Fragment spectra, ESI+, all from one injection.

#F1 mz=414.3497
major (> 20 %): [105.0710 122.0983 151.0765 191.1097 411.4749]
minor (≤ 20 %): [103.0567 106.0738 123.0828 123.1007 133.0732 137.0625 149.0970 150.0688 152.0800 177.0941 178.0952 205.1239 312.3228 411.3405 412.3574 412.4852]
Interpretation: By mass alone: 122.0983 C8H12N+, 105.0710 C8H9+. Formula: undetermined. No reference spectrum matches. RT = 630 s

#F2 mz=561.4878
major (> 20 %): [95.0873 [C7H11+] 105.0717 [C8H9+] 121.1035 161.1308 163.1490 [C12H19+] 263.2409 391.2061 447.2648 561.4917 [C36H65O4+ (precursor)]]
minor (≤ 20 %): [81.0717 83.0894 106.0729 107.0867 [C8H11+] 109.0646 [C7H9O+] 109.1023 [C8H13+] 119.0850 122.0971 123.1014 123.1171 [C9H15+] 133.1036 135.1170 [C10H15+] 137.0995 137.1336 [C10H17+] 147.1179 [C11H15+] 149.1342 [C11H17+] 151.1155 175.1469 179.1433 [C12H19O+] 245.2282 [C18H29+] 262.2534 277.2172 [C18H29O2+] 335.1427 448.2679 503.3329 540.4798 541.4803]
Interpretation: Ion formula probably C36H65O4+. RT = 633 s

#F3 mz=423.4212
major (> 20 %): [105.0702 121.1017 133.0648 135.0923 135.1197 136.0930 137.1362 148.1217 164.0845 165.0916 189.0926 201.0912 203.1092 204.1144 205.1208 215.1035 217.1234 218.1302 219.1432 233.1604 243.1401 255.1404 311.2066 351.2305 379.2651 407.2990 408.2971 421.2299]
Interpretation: By mass alone: 135.0923 C8H11N2+, 121.1017 C9H13+, 105.0702 C8H9+. Formula: undetermined. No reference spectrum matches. RT = 635 s

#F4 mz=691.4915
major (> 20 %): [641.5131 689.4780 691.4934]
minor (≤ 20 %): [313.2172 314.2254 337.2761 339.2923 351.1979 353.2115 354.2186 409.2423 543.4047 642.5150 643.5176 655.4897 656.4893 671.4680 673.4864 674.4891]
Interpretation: Ion formula probably C39H72KO7+. Another ion of the same compound would help confirm this. RT = 635 s

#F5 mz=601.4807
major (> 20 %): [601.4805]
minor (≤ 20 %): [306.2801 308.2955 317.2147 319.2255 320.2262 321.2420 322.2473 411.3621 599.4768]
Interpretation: Candidate ion formulas, none certain: C33H65N2O7+ (87% of fragment height). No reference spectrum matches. RT = 638 s

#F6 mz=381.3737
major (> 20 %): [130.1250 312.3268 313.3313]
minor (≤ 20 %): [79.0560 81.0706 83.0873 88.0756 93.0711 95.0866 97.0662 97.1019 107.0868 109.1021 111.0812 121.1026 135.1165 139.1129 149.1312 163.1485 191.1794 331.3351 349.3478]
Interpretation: By mass alone: 121.1026 C9H13+, 109.1021 C8H13+, 107.0868 C8H11+, 97.1019 C7H13+, 97.0662 C6H9O+, 93.0711 C7H9+, 88.0756 C4H10NO+. Formula: undetermined. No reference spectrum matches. RT = 639 s

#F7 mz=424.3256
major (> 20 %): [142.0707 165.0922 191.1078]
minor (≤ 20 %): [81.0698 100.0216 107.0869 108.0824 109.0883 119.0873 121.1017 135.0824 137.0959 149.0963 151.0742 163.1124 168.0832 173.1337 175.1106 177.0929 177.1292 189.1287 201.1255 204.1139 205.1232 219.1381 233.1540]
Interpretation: Candidate ion formulas, none certain: C25H46NO2S+ (78% of fragment height). If right, neutral C25H45NO2S, [M+H]+. If C25H46NO2S+: main product ions: 233.1540 C15H21O2+, 219.1381 C14H19O2+, 205.1232 C13H17O2+, 191.1078 C12H15O2+, 177.0929 C11H13O2+, 173.1337 C13H17+, 165.0922 C10H13O2+, 163.1124 C11H15O+, 149.0963 C10H13O+, 135.0824 C9H11O+, 121.1017 C9H13+, 119.0873 C9H11+, 108.0824 C7H10N+, 100.0216 C4H6NS+. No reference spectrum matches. RT = 641 s

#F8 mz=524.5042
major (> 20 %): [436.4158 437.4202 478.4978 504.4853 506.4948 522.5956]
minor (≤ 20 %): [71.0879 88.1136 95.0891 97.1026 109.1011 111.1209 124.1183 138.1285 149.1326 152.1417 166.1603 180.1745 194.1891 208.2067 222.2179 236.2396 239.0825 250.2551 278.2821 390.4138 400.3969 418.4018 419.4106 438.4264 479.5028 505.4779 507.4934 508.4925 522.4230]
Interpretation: Ion formula probably C33H66NO3+. RT = 642 s

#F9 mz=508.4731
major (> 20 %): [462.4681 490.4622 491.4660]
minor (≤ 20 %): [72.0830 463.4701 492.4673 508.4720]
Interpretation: Mass differences fit H2O to 490.4622, CH2O2 to 462.4681. Formula: undetermined. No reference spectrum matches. RT = 649 s

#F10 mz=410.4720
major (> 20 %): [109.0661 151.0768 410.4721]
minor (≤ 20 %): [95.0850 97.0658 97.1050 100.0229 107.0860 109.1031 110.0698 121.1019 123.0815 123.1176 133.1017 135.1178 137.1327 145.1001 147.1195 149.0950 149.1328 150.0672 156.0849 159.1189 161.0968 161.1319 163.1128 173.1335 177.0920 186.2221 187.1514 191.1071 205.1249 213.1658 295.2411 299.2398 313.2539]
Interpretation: By mass alone: 173.1335 C13H17+, 159.1189 C12H15+, 135.1178 C10H15+, 133.1017 C10H13+, 123.1176 C9H15+, 121.1019 C9H13+, 109.0661 C7H9O+, 107.0860 C8H11+, 97.0658 C6H9O+. Formula: undetermined. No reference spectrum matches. RT = 651 s

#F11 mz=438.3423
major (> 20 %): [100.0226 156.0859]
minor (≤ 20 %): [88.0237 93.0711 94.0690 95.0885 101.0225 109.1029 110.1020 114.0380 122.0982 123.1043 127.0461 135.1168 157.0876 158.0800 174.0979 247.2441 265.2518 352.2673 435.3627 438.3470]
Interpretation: Candidate ion formulas, none certain: C26H48NO2S+ (66% of fragment height). If right, neutral C26H47NO2S, [M+H]+. If C26H48NO2S+: peaks explained: 156.0859 C8H14NS+, 135.1168 C10H15+, 122.0982 C8H12N+, 109.1029 C8H13+, 100.0226 C4H6NS+. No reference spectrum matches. RT = 653 s

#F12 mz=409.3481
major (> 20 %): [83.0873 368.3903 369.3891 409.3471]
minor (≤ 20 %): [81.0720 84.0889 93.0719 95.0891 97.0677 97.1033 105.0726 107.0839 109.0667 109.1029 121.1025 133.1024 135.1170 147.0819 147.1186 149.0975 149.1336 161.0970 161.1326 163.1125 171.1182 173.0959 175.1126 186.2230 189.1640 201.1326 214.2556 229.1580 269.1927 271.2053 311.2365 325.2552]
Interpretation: Ion formula probably C29H45O+. RT = 655 s

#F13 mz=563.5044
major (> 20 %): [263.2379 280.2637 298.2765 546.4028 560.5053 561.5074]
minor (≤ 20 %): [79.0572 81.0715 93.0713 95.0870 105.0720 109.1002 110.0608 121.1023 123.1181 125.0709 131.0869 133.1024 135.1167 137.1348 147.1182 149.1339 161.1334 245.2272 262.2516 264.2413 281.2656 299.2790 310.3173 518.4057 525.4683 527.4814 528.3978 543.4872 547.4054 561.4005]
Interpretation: By mass alone: 161.1334 C12H17+, 149.1339 C11H17+, 147.1182 C11H15+, 133.1024 C10H13+, 131.0869 C10H11+, 123.1181 C9H15+, 121.1023 C9H13+, 95.0870 C7H11+, 93.0713 C7H9+, 81.0715 C6H9+. Formula: undetermined. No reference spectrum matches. RT = 658 s

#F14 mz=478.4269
major (> 20 %): [432.4209 [C29H54NO+ (loss of CH2O2)] 460.4164 [C30H54NO2+ (loss of H2O)] 461.4191]
minor (≤ 20 %): [433.4242 462.4200 478.4252 [C30H56NO3+ (precursor)]]
Interpretation: Ion C30H56NO3+, likely [M+H]+ of C30H55NO3; structure open. RT = 662 s

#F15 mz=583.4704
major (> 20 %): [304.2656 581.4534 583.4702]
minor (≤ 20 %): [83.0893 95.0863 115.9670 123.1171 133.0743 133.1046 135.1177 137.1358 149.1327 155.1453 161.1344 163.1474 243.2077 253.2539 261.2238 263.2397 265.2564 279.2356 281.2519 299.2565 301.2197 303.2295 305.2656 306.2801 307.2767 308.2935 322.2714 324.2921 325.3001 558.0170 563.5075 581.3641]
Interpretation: By mass alone: 161.1344 C12H17+, 135.1177 C10H15+, 123.1171 C9H15+, 95.0863 C7H11+. Formula: undetermined. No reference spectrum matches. RT = 662 s

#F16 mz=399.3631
major (> 20 %): [97.0655 [C6H9O+] 109.0656 [C7H9O+] 399.3624 [C28H47O+ (precursor)]]
minor (≤ 20 %): [81.0708 [C6H9+] 95.0881 98.0716 107.0878 109.1019 [C8H13+] 110.0695 111.1190 121.1023 [C9H13+] 123.0807 [C8H11O+] 123.1161 133.1045 135.1176 [C10H15+] 145.1033 147.1169 [C11H15+] 149.0962 149.1344 [C11H17+] 159.1188 [C12H15+] 161.1335 [C12H17+] 163.1125 [C11H15O+] 173.1365 177.1277 [C12H17O+] 185.1345 [C14H17+] 187.1489 [C14H19+] 199.1484 [C15H19+] 207.2094 213.1646 [C16H21+] 215.1825 241.1968 [C18H25+] 255.2063 283.2488 341.3286 381.3521 [C28H45+ (loss of H2O)] 382.3545]
Interpretation: [M+H]+ of C28H46O; best candidate, uncertain: campest-4-en-3-one, CC(C)C(C)CCC(C)C1CCC2C3CCC4=CC(=O)CCC4(C)C3CCC12C. RT = 663 s.
Possible structures for C28H46O [M+H]+ (probability): campest-4-en-3-one, CC(C)C(C)CCC(C)C1CCC2C3CCC4=CC(=O)CCC4(C)C3CCC12C 0.68 | CCC(C)CCCC(C)C1CCC2C3CCC4=CC(=O)CCC4(C)C3CCC12C 0.03 | none of these 0.29

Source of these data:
Source given for the study: food metagenome
MS platform: maXis
Sample metadata: extract: ethanol-water (9:1); setting: liquid; method: C18 reverse phase UHPLC, ESI positive, Bruker maXis impact HD; food category: food_source_plant; material: Sesame_oil
Title: GFOP - Food - Beverage - Data set 1
Repository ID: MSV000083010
